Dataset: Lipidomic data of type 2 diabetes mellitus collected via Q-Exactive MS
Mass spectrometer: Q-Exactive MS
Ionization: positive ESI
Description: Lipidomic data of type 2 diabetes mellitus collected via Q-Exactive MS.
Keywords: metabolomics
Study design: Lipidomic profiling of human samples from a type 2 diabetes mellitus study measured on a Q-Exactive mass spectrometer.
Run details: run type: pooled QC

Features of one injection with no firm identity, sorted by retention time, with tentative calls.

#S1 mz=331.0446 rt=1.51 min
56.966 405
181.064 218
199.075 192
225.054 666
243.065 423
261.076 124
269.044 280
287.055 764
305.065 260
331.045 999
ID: Neutral losses: CO2 to 287.055.

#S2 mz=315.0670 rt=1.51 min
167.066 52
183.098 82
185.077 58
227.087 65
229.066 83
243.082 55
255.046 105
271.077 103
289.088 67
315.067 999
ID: Neutral losses: C3H2O3 to 229.066.

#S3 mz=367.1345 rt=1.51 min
74.061 65 C3H8NO+
86.061 137 C4H8NO+
88.040 68 C3H6NO2+
102.055 55 C4H8NO2+
114.055 120 C5H8NO2+
132.065 999 C5H10NO3+
160.060 699 C6H10NO4+
206.102 117 C8H16NO5+ loss of C5H7NO5
234.097 457
367.134 558 C13H23N2O10+ precursor
ID: Tentatively O=C(O)CN(CCN(CC(=O)O)CC(=O)OCC(O)CO)CC(=O)O (C13H22N2O10, [M+H]+). Likely class: Carboxylic acids and derivatives.
Candidates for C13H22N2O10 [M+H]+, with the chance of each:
O=C(O)CN(CCN(CC(=O)O)CC(=O)OCC(O)CO)CC(=O)O, p=53%
O=C(O)CN(CCOCOCCN(CC(=O)O)CC(=O)O)CC(=O)O (in silico), p=5%
none of these, p=42%

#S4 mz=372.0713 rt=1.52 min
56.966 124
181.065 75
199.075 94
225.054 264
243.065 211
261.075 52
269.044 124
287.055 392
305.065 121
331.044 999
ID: Reads as calcium adduct ion (CaC12H18N3O8+).

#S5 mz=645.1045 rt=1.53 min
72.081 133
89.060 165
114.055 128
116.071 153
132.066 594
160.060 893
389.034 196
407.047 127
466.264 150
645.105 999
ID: Fragments with one fitting formula: 132.066 C5H10NO3+, 116.071 C5H10NO2+, 114.055 C5H8NO2+, 89.060 C4H9O2+, 72.081 C4H10N+. Possible markers: 89.060 (polyethylene glycol unit).

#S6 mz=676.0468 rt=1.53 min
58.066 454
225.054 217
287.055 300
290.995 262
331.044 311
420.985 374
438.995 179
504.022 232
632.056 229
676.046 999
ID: Not annotated.

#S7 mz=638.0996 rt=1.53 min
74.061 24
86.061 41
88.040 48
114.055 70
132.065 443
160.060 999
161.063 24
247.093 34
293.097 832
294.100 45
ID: Fragments with one fitting formula: 132.065 C5H10NO3+, 114.055 C5H8NO2+.

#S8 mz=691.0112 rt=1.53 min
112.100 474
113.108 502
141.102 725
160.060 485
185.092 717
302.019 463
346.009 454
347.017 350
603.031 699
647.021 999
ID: Fragments with one fitting formula: 113.108 C6H13N2+.

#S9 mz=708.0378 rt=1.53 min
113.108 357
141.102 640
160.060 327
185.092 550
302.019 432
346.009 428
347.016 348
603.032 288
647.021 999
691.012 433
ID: Neutral losses: NH3 to 691.012. Fragments with one fitting formula: 113.108 C6H13N2+.

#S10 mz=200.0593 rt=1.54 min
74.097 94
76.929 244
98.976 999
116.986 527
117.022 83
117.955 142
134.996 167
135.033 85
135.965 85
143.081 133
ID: Reads as calcium adduct ion (CaC7H14NO3+).

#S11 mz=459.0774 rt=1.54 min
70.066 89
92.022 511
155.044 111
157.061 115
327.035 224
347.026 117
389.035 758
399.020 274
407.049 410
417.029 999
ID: Fragments with one fitting formula: 157.061 C6H9N2O3+, 70.066 C4H8N+.

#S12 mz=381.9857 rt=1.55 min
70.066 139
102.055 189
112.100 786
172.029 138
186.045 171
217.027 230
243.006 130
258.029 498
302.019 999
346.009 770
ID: Reads as iron adduct ion (FeC13H12NO9+).

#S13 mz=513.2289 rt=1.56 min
92.019 76
110.072 170
114.055 139 C5H8NO2+
116.071 180 C5H10NO2+
132.066 473 C5H10NO3+
160.060 958 C6H10NO4+
334.187 149 C15H28NO7+ loss of C5H9NO6
352.195 188
380.190 155
513.228 999 C20H37N2O13+ precursor
ID: Best ion formula, uncertain: C20H37N2O13+. Likely class: Carboxylic acids and derivatives.

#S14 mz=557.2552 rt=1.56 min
92.023 217
93.019 94 C2H5O4+
114.055 74 C5H8NO2+
116.071 156 C5H10NO2+
132.066 587 C5H10NO3+
160.060 999 C6H10NO4+
191.040 178
378.211 234
424.215 76
557.256 983 C22H41N2O14+ precursor
ID: Ion C22H41N2O14+, likely [M+H]+ of C22H40N2O14; structure open. Likely class: Carboxylic acids and derivatives.

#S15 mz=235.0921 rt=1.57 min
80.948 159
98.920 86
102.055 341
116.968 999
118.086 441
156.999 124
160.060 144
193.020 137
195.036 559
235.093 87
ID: Best ion formula, uncertain: C8H15N2O6+. Some main peaks are unassigned, so the spectrum may be mixed.

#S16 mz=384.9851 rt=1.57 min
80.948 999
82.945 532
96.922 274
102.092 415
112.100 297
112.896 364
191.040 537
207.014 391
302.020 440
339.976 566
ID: Reads as inorganic or metal-containing ion.

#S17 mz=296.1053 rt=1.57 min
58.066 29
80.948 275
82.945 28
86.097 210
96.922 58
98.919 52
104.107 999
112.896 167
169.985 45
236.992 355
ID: Fragments with one fitting formula: 104.107 C5H14NO+, 86.097 C5H12N+. Possible markers: 104.107 (choline), 86.097 (leucine or isoleucine immonium).

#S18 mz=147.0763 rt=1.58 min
60.082 180 C3H10N+ loss of C2HNO3
84.045 999 C4H6NO+ loss of CH5NO2
84.081 537
85.048 19
87.045 461 C4H7O2+ loss of CH4N2O
101.071 54 C4H9N2O+ loss of CH2O2
102.056 32
130.050 681 C5H8NO3+ loss of NH3
130.086 231
147.076 43 C5H11N2O3+ precursor
ID: Likely Glutamine, NC(=O)CCC(N)C(=O)O (C5H10N2O3, [M+H]+). Likely class: Carboxylic acids and derivatives.
Candidates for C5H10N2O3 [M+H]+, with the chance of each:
Glutamine, NC(=O)CCC(N)C(=O)O, p=88%
none of these, p=12%

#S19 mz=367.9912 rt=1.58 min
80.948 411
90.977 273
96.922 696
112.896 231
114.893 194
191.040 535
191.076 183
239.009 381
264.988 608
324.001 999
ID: Reads as iron adduct ion (FeC9H14NO11+). This scan alone may not settle the call.

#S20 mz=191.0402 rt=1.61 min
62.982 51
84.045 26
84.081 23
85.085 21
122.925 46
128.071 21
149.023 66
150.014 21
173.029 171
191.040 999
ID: Neutral losses: H2O to 173.029.

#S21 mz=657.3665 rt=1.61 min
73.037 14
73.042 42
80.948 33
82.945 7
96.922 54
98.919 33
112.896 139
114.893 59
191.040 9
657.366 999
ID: Best ion formula, uncertain: C28H58NaO15+. This ion alone may not settle the call.

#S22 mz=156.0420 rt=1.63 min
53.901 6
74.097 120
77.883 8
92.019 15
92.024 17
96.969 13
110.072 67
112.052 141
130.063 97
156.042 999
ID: Best ion formula, uncertain: C8H7NNaO+. This ion alone may not settle the call.

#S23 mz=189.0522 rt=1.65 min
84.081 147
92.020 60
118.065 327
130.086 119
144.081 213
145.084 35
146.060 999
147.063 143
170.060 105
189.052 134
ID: Unknown.

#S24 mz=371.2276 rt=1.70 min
80.948 86
87.045 38
89.060 999 C4H9O2+ (piece *CCOCCO)
98.919 161
112.896 49
133.086 492 C6H13O3+ (piece *CCOCCOCCO)
135.003 34
177.112 163 C8H17O4+ (piece *CCOCCOCCOCCO)
234.893 37
371.227 232 C16H35O9+ precursor
ID: Likely Octaethylene glycol, OCCOCCOCCOCCOCCOCCOCCOCCO (C16H34O9, [M+H]+). Likely class: Organooxygen compounds.
Candidates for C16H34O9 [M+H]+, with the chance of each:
Octaethylene glycol, OCCOCCOCCOCCOCCOCCOCCOCCO, p=89%
none of these, p=11%

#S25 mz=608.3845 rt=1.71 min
87.045 129 C4H7O2+
89.060 999 C4H9O2+
96.922 94
112.896 222
114.893 89
133.086 469 C6H13O3+
135.003 74
177.112 161 C8H17O4+
591.357 290
608.385 180 C26H58NO14+ precursor
ID: Tentatively HO-PEG13-OH, OCCOCCOCCOCCOCCOCCOCCOCCOCCOCCOCCOCCOCCO (C26H54O14, [M+NH4]+). This scan alone may not settle the call.
Candidates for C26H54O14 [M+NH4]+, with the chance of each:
HO-PEG13-OH, OCCOCCOCCOCCOCCOCCOCCOCCOCCOCCOCCOCCOCCO, p=70%
none of these, p=30%

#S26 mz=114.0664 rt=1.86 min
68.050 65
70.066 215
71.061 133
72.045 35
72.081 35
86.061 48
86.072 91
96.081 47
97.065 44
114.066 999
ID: Composition C4H8N3O+; not identified further.

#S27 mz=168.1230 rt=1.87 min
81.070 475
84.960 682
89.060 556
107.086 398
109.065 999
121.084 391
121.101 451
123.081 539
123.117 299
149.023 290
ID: Best ion formula, uncertain: C6H18NO4+. This ion alone may not settle the call. Some main peaks are unassigned, so the spectrum may be mixed.

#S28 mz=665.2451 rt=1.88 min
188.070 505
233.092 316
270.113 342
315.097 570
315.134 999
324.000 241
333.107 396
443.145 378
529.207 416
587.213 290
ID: No annotation.

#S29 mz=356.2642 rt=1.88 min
85.029 48 C4H5O2+
89.060 873 C4H9O2+
93.070 25
133.086 468 C6H13O3+
135.117 35
153.127 49 C10H17O+
177.112 144 C8H17O4+ loss of C8H21NO3
239.149 31
283.175 999
284.179 53
ID: Composition C16H38NO7+; not identified further. Likely class: Organooxygen compounds.

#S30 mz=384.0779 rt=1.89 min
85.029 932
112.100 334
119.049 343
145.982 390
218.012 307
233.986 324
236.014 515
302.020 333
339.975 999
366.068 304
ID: Neutral losses: H2O to 366.068. Fragments with one fitting formula: 85.029 C4H5O2+.

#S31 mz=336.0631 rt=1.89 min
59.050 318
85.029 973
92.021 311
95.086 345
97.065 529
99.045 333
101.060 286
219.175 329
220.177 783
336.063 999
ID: Fragments with one fitting formula: 101.060 C5H9O2+, 99.045 C5H7O2+, 97.065 C6H9O+, 95.086 C7H11+, 85.029 C4H5O2+.

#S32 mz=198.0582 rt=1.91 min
109.102 31
116.968 59
123.081 27
137.096 34
150.091 160 C9H12NO+ loss of OS
165.024 67
180.048 999 C9H10NOS+ loss of H2O
181.026 120
181.055 218 C9H11NOS+•
198.058 682 C9H12NO2S+ precursor
ID: Best ion formula, uncertain: C9H12NO2S+.

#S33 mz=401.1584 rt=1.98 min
59.061 129
83.050 41 C5H7O+
91.055 42 C7H7+
92.022 34
105.070 109 C8H9+
119.049 999 C8H7O+
119.085 38
265.106 38
374.147 296
401.155 121
ID: Ion C22H25O7+, likely [M+H]+ of C22H24O7; structure open. Likely class: Benzene and substituted derivatives.

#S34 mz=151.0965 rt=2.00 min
68.050 41
81.070 60
89.060 999 C4H9O2+ (piece *CCOCCO)
93.070 44
95.086 60
97.064 55
109.101 74
111.092 224
128.019 45
151.097 67 C6H15O4+ precursor
ID: Likely Triethylene glycol, OCCOCCOCCO (C6H14O4, [M+H]+). Likely class: Organooxygen compounds.
Candidates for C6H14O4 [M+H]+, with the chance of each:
Triethylene glycol, OCCOCCOCCO, p=76%
none of these, p=24%
